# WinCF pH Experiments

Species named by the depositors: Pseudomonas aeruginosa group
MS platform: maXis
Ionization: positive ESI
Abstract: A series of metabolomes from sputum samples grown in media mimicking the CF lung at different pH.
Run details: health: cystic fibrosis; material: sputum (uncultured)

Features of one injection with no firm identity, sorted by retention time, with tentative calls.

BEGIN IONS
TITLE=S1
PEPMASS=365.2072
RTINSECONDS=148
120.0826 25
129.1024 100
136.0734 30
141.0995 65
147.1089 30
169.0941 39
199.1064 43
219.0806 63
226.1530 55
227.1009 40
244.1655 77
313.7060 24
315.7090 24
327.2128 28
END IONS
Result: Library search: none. Formula: undetermined. By mass alone: 129.1024 C6H13N2O+.

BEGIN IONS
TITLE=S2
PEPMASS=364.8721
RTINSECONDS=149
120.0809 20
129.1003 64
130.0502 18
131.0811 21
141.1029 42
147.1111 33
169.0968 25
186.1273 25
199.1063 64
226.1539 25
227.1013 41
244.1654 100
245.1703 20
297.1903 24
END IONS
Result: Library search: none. Formula: undetermined. By mass alone: 141.1029 C7H13N2O+, 131.0811 C5H11N2O2+, 130.0502 C5H8NO3+, 120.0809 C8H10N+.

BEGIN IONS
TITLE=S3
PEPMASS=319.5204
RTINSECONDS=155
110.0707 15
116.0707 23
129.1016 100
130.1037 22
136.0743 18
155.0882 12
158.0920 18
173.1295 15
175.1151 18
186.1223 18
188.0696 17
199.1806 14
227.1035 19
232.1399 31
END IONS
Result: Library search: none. Formula: undetermined. By mass alone: 116.0707 C5H10NO2+, 110.0707 C5H8N3+.

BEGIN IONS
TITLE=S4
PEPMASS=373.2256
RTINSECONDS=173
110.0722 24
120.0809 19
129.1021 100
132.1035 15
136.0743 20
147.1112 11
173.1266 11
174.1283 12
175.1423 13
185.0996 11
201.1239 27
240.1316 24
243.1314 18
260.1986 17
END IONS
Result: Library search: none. Formula: undetermined. By mass alone: 174.1283 C12H16N+, 120.0809 C8H10N+.

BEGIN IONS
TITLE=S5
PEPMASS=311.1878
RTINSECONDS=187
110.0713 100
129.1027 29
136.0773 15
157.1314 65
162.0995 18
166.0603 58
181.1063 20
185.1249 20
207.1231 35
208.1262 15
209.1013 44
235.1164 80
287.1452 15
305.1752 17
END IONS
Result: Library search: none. Formula: undetermined. By mass alone: 129.1027 C6H13N2O+.

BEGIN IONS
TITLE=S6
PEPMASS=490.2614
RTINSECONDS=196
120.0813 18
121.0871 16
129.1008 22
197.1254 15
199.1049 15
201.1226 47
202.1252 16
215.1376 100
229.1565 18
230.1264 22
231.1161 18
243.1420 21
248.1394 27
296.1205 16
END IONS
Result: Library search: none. Formula: undetermined. By mass alone: 120.0813 C8H10N+.

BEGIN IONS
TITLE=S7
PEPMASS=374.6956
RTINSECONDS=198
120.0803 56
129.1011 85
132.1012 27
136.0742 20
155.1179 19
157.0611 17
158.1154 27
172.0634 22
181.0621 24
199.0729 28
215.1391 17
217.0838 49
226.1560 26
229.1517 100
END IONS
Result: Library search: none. Formula: undetermined. By mass alone: 120.0803 C8H10N+.

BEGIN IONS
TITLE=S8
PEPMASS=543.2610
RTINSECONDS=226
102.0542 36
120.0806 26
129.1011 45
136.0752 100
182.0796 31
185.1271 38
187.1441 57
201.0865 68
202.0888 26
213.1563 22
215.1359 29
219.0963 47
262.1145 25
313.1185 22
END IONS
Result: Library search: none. Formula: undetermined. By mass alone: 120.0806 C8H10N+, 102.0542 C4H8NO2+.

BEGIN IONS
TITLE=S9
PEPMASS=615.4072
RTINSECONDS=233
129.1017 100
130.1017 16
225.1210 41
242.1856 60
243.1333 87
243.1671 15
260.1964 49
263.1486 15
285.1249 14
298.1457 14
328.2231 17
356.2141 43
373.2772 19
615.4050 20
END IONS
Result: Best ion formula, uncertain: C29H55N6O8+.
Fragment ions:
- 129.1017 C6H13N2O+
- 242.1856 C12H24N3O2+
- 243.1333 C11H19N2O4+
- 260.1964 C12H26N3O3+
- 298.1457 C21H18N2+•
- 328.2231 C16H30N3O4+
- 356.2141 C12H30N5O7+
- 615.4050 C29H55N6O8+ (precursor)
Chance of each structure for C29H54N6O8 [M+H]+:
- CCC(C)C(N)C(=O)NC(CCC(=O)O)C(=O)NC(C(=O)NC(CCCCN)C(=O)NC(C(=O)O)C(C)CC)C(C)CC (in silico) 11%
- other 89%

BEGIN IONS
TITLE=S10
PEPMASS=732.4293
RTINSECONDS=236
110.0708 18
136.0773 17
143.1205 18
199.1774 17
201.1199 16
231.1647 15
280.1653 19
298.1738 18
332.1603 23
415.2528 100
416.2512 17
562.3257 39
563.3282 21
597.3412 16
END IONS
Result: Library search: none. Formula: undetermined. By mass alone: 110.0708 C5H8N3+.

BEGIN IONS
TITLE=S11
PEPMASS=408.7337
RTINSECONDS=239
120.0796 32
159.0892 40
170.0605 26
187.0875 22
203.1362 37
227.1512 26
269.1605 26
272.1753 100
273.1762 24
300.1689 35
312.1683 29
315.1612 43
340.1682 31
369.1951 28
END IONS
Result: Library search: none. Formula: undetermined.

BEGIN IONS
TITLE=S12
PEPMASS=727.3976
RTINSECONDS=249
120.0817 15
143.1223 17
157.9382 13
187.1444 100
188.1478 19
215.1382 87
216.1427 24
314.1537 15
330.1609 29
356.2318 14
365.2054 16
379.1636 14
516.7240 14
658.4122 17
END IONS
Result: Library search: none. Formula: undetermined. By mass alone: 120.0817 C8H10N+.

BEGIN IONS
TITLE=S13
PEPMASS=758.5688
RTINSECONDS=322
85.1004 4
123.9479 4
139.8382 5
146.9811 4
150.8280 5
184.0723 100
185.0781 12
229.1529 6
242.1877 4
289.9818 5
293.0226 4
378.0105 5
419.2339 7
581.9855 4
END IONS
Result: C42H81NO8P+; most likely C42H80NO8P as [M+H]+. No structure assigned. Class: Glycerophospholipids.
Fragment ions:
- 85.1004 C6H13+
- 184.0723 C5H15NO4P+

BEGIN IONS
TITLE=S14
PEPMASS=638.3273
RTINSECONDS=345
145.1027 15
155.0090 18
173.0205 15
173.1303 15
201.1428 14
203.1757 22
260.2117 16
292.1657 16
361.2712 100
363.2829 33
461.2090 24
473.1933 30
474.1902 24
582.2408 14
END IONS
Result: Best ion formula, uncertain: C29H53NO12P+. Another ion of the same compound would help confirm this.

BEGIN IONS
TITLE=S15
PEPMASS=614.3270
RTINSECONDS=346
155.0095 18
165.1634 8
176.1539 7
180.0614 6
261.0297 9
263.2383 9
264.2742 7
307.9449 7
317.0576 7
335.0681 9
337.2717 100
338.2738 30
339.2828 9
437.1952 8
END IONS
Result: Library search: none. Formula: undetermined. By mass alone: 165.1634 C12H21+.

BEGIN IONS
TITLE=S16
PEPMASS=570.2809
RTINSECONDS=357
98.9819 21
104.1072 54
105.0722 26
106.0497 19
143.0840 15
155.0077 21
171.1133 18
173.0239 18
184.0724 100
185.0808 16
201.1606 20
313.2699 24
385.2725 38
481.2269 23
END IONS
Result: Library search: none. Formula: undetermined. By mass alone: 106.0497 C3H8NO3+, 104.1072 C5H14NO+.

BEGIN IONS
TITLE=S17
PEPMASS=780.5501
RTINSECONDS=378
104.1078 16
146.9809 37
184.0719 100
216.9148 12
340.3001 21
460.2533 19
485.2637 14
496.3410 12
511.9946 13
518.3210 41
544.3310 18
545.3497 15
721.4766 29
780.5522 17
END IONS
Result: Best ion formula, uncertain: C42H80NNaO8P+. Another ion of the same compound would help confirm this.
Fragment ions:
- 104.1078 C5H14NO+
- 146.9809 C2H5NaO4P+
- 340.3001 C24H38N+
- 496.3410 C24H51NO7P+
- 545.3497 C28H52NO7P+•
- 721.4766 C39H71NaO8P+ (loss of C3H9N)
- 780.5522 C42H80NNaO8P+ (precursor)

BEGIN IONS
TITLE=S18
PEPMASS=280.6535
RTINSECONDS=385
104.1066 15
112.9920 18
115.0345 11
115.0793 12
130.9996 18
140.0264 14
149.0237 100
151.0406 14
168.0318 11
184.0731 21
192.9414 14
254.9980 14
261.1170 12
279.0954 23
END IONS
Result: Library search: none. Formula: undetermined.

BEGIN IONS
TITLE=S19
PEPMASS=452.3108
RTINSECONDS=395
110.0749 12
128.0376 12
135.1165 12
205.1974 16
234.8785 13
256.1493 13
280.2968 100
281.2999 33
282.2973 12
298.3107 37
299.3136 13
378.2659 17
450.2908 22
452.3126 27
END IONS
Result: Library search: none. Formula: undetermined. By mass alone: 135.1165 C10H15+.

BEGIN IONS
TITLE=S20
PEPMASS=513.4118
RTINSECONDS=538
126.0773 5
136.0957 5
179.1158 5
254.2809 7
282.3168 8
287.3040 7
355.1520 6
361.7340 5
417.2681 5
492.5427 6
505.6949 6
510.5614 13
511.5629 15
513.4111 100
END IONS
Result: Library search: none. Formula: undetermined. By mass alone: 136.0957 C5H14NO3+.

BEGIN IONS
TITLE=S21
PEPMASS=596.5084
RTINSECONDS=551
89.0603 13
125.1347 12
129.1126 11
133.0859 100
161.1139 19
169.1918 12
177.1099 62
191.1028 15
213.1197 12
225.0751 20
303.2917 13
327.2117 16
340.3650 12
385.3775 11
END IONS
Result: C32H70NO8+; most likely C32H66O8 as [M+NH4]+. No structure assigned.

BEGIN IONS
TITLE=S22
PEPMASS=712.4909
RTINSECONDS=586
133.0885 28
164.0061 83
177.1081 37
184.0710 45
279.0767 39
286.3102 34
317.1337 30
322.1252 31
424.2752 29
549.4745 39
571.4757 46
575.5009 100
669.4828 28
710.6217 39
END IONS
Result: Best ion formula, uncertain: C39H71NO8P+. This scan alone may not settle the call.

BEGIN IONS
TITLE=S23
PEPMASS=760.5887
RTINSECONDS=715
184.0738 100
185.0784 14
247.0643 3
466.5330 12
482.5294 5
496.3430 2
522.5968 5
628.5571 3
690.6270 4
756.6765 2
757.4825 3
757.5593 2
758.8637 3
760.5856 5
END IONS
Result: Likely the lipid PC 34:1 (C42H82NO8P, [M+H]+).
Fragment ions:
- 184.0738 C5H15NO4P+
- 466.5330 C32H68N+
- 482.5294 C32H68NO+
- 522.5968 C36H76N+
- 760.5856 C42H83NO8P+ (precursor)

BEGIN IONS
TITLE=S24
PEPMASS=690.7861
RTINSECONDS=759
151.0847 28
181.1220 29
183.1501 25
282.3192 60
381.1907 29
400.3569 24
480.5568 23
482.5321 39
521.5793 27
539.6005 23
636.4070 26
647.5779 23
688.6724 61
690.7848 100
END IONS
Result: Best ion formula, uncertain: C48H100N+. Some main peaks are unassigned, so the spectrum may be mixed.
